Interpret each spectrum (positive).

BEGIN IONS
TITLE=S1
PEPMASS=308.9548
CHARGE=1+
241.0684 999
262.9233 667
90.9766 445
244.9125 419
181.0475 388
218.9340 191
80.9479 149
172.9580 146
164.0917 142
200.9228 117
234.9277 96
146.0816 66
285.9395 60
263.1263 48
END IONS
No confident match or formula. It comes off at 34 s.

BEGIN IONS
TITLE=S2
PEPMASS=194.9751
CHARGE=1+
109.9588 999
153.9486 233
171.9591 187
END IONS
Likely inorganic or metal-containing ion. (p = 0.80). It comes off at 35 s.

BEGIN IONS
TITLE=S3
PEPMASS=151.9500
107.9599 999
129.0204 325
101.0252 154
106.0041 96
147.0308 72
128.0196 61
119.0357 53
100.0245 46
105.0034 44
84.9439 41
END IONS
Precursor loses CO2 to 107.9599. It comes off at 35 s.

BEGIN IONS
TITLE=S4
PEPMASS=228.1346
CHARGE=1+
228.1348 999 precursor
186.1127 922 C9H16NO3+ (loss of CH2N2)
168.1020 311 C9H14NO2+ (loss of CH4N2O)
150.0915 252 C9H12NO+ (loss of CH6N2O2)
210.1234 47 C10H16N3O2+ (loss of H2O)
183.1131 44 C9H15N2O2+ (loss of CH3NO)
83.0493 43 C5H7O+
106.0653 41 C7H8N+
192.1147 37
END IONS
Ion formula probably C10H18N3O3+. This spectrum alone may not be enough to confirm it. (p = 0.69). It comes off at 109 s.
Structure candidates for C10H17N3O3 [M+H]+, most likely first: CC(O)CNC(Cc1cncn1C)C(=O)O: 0.11; CC(CO)NC(Cc1cncn1C)C(=O)O: 0.05; other: 0.84

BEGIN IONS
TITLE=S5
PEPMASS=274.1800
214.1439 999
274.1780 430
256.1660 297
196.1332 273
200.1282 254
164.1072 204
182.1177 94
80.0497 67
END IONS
Ion formula probably C17H24NO2+. This ion alone may not settle the call. It comes off at 156 s.

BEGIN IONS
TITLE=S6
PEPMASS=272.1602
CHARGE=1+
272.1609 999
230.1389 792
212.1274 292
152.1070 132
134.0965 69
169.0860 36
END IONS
By mass alone: 152.1070 C9H14NO+, 134.0965 C9H12N+. It comes off at 160 s.

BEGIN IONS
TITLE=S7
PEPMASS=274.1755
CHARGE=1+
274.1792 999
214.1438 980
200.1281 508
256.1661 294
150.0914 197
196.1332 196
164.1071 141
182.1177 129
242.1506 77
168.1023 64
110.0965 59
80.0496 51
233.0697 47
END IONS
Precursor loses H2O to 256.1661. Formula candidates: C12H24N3O4+ (score 0.77, explains 91%). Top candidate: [M+H]+ of C12H23N3O4. Under C12H24N3O4+: main product ions: 256.1661 C12H22N3O3+, 242.1506 C11H20N3O3+, 214.1438 C11H20NO3+, 200.1281 C10H18NO3+, 196.1332 C11H18NO2+, 182.1177 C10H16NO2+, 168.1023 C9H14NO2+, 164.1071 C10H14NO+, 150.0914 C9H12NO+, 110.0965 C7H12N+, 80.0496 C5H6N+. It comes off at 188 s.

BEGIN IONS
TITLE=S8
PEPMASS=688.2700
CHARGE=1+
144.0656 999 C6H10NO3+
182.0813 752 C9H12NO3+
255.0972 546 C11H15N2O5+
150.0550 517 C8H8NO2+
84.0444 371 C4H6NO+
210.0765 317 C10H12NO4+
168.0658 268 C8H10NO3+
122.0598 234 C7H8NO+
273.1081 193 C11H17N2O6+
130.0502 177 C5H8NO3+
227.1036 169 C10H15N2O4+
195.0764 143 C9H11N2O3+
656.2414 136 C27H38N5O14+ (loss of CH4O)
241.0818 135 C10H13N2O5+
END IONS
Ion C28H42N5O15+, likely [M+H]+ of C28H41N5O15; structure open. (p = 0.90). It comes off at 205 s.

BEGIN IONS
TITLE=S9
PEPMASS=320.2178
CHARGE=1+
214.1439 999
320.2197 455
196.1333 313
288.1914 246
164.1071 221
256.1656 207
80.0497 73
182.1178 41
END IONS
Precursor loses CH4O to 288.1914. By mass alone: 80.0497 C5H6N+. Formula candidates: C14H30N3O5+ (score 0.25, explains 90%). It comes off at 227 s.

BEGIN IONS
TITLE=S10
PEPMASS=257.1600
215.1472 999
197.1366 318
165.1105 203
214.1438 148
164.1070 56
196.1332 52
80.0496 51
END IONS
By mass alone: 80.0496 C5H6N+. It comes off at 230 s.

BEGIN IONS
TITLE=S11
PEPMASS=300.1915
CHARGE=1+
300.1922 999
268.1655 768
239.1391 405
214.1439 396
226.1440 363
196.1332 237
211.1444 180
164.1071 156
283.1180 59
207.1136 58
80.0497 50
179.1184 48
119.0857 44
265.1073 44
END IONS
Precursor loses CH4O to 268.1655. By mass alone: 164.1071 C10H14NO+, 119.0857 C9H11+, 80.0497 C5H6N+. Formula candidates: C14H26N3O4+ (score 0.11, explains 86%). It comes off at 248 s.

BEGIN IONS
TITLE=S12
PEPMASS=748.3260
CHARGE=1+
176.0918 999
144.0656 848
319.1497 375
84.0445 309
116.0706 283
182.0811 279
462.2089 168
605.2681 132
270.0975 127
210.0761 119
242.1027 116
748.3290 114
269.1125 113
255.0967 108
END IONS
By mass alone: 144.0656 C6H10NO3+, 116.0706 C5H10NO2+, 84.0445 C4H6NO+. Commonly read as 84.0445 (glutamate or glutamine fragment), though other structures fit. It comes off at 263 s.

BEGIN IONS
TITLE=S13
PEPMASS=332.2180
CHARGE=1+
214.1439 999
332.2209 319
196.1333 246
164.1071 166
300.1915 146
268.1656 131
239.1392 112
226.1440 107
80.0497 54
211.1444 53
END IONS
Precursor loses CH4O to 300.1915. By mass alone: 164.1071 C10H14NO+, 80.0497 C5H6N+. Formula candidates: C15H30N3O5+ (score 0.42, explains 89%). It comes off at 270 s.

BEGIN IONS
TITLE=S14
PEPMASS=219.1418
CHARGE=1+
97.1013 999 C7H13+
125.0962 942 C8H13O+ (loss of C3H10OS)
83.0857 308 C6H11+
157.1225 197 C9H17O2+ (loss of C2H6S)
219.1400 149 precursor
107.0856 132 C8H11+
81.0701 96 C6H9+
79.0545 52 C6H7+
87.0442 43 C4H7O2+
END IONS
Ion formula probably C11H23O2S+. (p = 0.55). It comes off at 272 s.

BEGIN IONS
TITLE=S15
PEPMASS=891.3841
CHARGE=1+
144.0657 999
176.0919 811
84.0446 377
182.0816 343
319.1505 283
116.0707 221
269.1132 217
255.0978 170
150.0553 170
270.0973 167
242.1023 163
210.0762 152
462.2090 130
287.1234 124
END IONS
By mass alone: 144.0657 C6H10NO3+, 116.0707 C5H10NO2+, 84.0446 C4H6NO+. Commonly read as 84.0446 (glutamate or glutamine fragment), though other structures fit. It comes off at 281 s.

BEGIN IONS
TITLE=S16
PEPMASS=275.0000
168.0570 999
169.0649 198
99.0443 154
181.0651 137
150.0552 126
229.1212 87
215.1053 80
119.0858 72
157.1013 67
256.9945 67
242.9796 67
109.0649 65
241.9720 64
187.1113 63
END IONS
No annotation. It comes off at 306 s.

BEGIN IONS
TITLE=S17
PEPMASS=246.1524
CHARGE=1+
169.1047 999 C10H17S+ (loss of C2H7NO2)
127.0576 341 C7H11S+
204.1417 324 C10H22NOS+ (loss of C2H2O)
115.0390 289
246.1513 286 precursor
169.0865 215
135.1169 149 C10H15+
187.1152 147 C10H19OS+ (loss of C2H5NO)
154.0862 131 C8H12NO2+ (loss of C4H12S)
186.1313 125 C10H20NS+ (loss of C2H4O2)
141.0910 122 C8H13O2+
93.0699 120 C7H9+
228.1414 117 C12H22NOS+ (loss of H2O)
157.1045 107 C9H17S+ (loss of C3H7NO2)
END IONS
Ion C12H24NO2S+, likely [M+H]+ of C12H23NO2S; structure open. (p = 0.73). It comes off at 307 s.

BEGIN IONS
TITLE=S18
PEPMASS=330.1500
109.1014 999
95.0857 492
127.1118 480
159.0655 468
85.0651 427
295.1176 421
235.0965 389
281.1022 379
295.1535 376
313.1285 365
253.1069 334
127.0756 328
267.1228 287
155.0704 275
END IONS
By mass alone: 159.0655 C7H11O4+, 155.0704 C8H11O3+, 127.1118 C8H15O+, 127.0756 C7H11O2+, 109.1014 C8H13+, 95.0857 C7H11+, 85.0651 C5H9O+. Formula candidates: C19H21FNO3+ (score 0.09, explains 55%). It comes off at 349 s.

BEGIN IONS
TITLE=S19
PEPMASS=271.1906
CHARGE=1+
221.1539 999 C14H21O2+ (loss of CH6O2)
113.0962 676 C7H13O+
193.1589 648 C13H21O+ (loss of C2H6O3)
85.1014 545 C6H13+
179.0706 372
111.0441 291 C6H7O2+
155.1068 277 C9H15O2+
193.0861 251
151.0756 235
165.0911 230
239.0912 210
119.0856 205 C9H11+
129.0548 204 C6H9O3+
95.0857 203 C7H11+
END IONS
Ion C15H27O4+, likely [M+H]+ of C15H26O4; structure open. (p = 0.81). It comes off at 362 s.

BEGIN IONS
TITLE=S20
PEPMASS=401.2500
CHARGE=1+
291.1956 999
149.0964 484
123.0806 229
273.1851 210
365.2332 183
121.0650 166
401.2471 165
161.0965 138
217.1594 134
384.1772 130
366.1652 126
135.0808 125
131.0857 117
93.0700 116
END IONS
By mass alone: 149.0964 C10H13O+, 135.0808 C9H11O+, 131.0857 C10H11+, 123.0806 C8H11O+, 121.0650 C8H9O+, 93.0700 C7H9+. It comes off at 367 s.

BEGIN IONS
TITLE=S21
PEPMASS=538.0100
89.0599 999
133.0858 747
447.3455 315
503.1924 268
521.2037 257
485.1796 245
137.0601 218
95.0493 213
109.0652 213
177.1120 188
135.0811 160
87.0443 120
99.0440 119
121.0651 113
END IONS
By mass alone: 137.0601 C8H9O2+, 133.0858 C6H13O3+, 121.0651 C8H9O+, 109.0652 C7H9O+, 99.0440 C5H7O2+, 95.0493 C6H7O+, 89.0599 C4H9O2+, 87.0443 C4H7O2+. Commonly read as 133.0858 (polyethylene glycol unit), 89.0599 (polyethylene glycol unit), though other structures fit. It comes off at 381 s.

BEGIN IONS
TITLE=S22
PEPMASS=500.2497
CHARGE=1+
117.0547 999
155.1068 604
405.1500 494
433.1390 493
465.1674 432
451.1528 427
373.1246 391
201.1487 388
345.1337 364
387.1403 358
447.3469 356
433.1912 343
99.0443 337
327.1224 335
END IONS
Ion formula probably C24H38NO10+. This spectrum alone may not be enough to confirm it. It comes off at 399 s.

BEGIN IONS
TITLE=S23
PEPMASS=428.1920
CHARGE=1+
379.1364 999
393.1536 950 C20H25O8+ (loss of H2O + NH3)
333.1329 819 C18H21O6+ (loss of C2H9NO3)
361.1659 691
361.1277 690 C19H21O7+ (loss of CH9NO2)
365.1596 660 C19H25O7+ (loss of CH5NO2)
393.1927 583
273.1123 581
411.1605 574
351.1440 567 C18H23O7+ (loss of C2H7NO2)
315.1226 539 C18H19O5+
319.1177 519 C17H19O6+
315.1592 513 C19H23O4+
333.1701 505 C19H25O5+ (loss of CH5NO4)
END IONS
Ion C20H30NO9+, likely [M+NH4]+ of C20H26O9; structure open. (p = 0.94). It comes off at 412 s.

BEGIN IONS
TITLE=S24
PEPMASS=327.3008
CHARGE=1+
268.2273 999 C16H30NO2+ (loss of C3H9N)
100.0758 279 C5H10NO+
95.0857 94 C7H11+
81.0702 63 C6H9+
250.2167 63 C16H28NO+ (loss of C3H11NO)
223.0947 57
189.0912 55
175.0754 47
235.0959 43
207.1006 41
119.0859 40 C9H11+
109.1016 40 C8H13+
END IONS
Ion formula probably C19H39N2O2+. (p = 0.83). It comes off at 423 s.

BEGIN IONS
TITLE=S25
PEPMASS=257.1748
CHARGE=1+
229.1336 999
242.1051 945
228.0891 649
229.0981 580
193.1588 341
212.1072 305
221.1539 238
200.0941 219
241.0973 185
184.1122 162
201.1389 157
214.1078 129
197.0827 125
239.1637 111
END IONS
Composition C14H25O4+; not identified further. A better scan would help confirm this. Much of the strong signal is not assigned to this ion. It comes off at 437 s.

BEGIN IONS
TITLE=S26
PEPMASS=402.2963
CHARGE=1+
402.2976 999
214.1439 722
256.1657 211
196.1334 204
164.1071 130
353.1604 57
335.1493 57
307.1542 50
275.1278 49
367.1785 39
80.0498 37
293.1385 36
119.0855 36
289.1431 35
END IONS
By mass alone: 164.1071 C10H14NO+, 80.0498 C5H6N+. Formula candidates: C20H40N3O5+ (score 0.11, explains 51%). It comes off at 448 s.

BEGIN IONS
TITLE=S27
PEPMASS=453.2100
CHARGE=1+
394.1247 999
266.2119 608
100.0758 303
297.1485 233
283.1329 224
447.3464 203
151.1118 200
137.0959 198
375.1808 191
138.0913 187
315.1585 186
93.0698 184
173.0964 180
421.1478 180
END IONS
By mass alone: 151.1118 C10H15O+, 138.0913 C8H12NO+, 137.0959 C9H13O+, 100.0758 C5H10NO+, 93.0698 C7H9+. It comes off at 469 s.

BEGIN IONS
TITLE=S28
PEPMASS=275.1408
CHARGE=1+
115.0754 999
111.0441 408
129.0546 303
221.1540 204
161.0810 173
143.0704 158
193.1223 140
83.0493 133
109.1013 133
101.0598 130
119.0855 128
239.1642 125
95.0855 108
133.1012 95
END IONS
Precursor loses HCl to 239.1642. By mass alone: 143.0704 C7H11O3+, 133.1012 C10H13+, 129.0546 C6H9O3+, 119.0855 C9H11+, 115.0754 C6H11O2+, 111.0441 C6H7O2+, 109.1013 C8H13+, 101.0598 C5H9O2+, 95.0855 C7H11+, 83.0493 C5H7O+. Formula candidates: C13H24O4P+ (score 0.09, explains 86%). It comes off at 482 s.

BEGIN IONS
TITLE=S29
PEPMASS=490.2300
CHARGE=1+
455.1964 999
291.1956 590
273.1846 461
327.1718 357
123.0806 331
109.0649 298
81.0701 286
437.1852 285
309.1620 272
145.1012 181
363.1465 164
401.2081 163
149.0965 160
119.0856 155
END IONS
By mass alone: 149.0965 C10H13O+, 145.1012 C11H13+, 123.0806 C8H11O+, 119.0856 C9H11+, 109.0649 C7H9O+, 81.0701 C6H9+. It comes off at 488 s.

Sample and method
Source given for the study: environmental samples
Instrument: Q Exactive
Preparation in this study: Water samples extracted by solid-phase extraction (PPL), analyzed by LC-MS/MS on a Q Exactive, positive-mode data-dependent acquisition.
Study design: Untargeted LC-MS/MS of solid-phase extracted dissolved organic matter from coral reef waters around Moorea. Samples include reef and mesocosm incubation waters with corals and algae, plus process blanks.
Setting: coral reef, Moorea
Material: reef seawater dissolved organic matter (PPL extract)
Extract: solid-phase extraction (PPL)
Dataset: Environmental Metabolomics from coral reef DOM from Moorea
